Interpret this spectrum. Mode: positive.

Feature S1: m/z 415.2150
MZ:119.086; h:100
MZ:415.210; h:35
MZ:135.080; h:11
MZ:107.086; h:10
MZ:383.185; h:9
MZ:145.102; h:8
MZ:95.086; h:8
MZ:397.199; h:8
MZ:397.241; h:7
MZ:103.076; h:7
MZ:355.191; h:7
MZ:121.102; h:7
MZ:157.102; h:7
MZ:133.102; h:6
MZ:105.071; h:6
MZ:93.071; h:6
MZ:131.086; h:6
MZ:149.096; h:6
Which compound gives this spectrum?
Ion formula probably C24H31O6+. A better scan would help confirm this. tR 5.3 min.
Fragment ions: 415.210: precursor | 383.185: C23H27O5+ | 355.191: C22H27O4+ | 157.102: C12H13+ | 149.096: C10H13O+ | 145.102: C11H13+ | 135.080: C9H11O+ | 133.102: C10H13+ | 131.086: C10H11+ | 121.102: C9H13+ | 119.086: C9H11+ | 107.086: C8H11+ | 105.071: C8H9+ | 103.076: C5H11O2+ | 95.086: C7H11+ | 93.071: C7H9+

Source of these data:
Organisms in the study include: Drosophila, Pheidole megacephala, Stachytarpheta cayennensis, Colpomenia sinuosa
Instrument: Q Exactive
Extract: methanol (100%)
Method: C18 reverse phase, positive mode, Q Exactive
Material: seawater dissolved organic matter
Latitude and longitude as deposited: 21.63 N, 158.04 W
Dataset: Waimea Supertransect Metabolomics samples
